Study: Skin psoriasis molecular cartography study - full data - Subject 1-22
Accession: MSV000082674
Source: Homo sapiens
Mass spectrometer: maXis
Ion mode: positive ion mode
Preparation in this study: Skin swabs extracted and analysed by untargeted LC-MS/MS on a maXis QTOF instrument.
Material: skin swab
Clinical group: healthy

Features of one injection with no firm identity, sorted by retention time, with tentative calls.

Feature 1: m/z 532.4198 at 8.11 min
strong (>30%): 371.279 [C21H39O5+ (loss of C8H19NO2)] 372.282
medium (5-30%): 101.073 104.049 115.108 117.088 173.152 [C10H21O2+] 180.114 197.089 227.130 240.091 279.230 [C18H31O2+] 309.225 [C15H33O6+] 361.812 427.074 455.384 488.322 497.392
Ion formula probably C29H58NO7+.

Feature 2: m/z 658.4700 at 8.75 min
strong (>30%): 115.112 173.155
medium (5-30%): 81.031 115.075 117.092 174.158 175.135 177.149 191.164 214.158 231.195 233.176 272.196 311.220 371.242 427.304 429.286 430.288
Low-mass fragments fit 173.155 C10H21O2+, 117.092 C6H13O2+.

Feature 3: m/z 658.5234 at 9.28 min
strong (>30%): 497.384 [C29H53O6+ (loss of C8H19NO2)]
medium (5-30%): 498.386 499.390 655.434 656.447
weak (<5%): 197.085 278.175 301.166 353.238 353.268 374.236 403.246 445.279 [C23H41O8+] 461.290 491.264 655.509
Ion formula probably C37H72NO8+.
Chance of each structure for C37H68O8 [M+NH4]+: CCCCC(CC)C(=O)OCC(COC(=O)C(CC)CCCC)(COC(=O)C(CC)CCCC)COC(=O)C(CC)CCCC (38%) | [3-octanoyloxy-2,2-bis(octanoyloxymethyl)propyl] octanoate, CCCCCCCC(=O)OCC(COC(=O)CCCCCCC)(COC(=O)CCCCCCC)COC(=O)CCCCCCC (8%) | CC(C)CCCCC(=O)OCC(COC(=O)CCCCC(C)C)(COC(=O)CCCCC(C)C)COC(=O)CCCCC(C)C (4%) | not listed (50%)
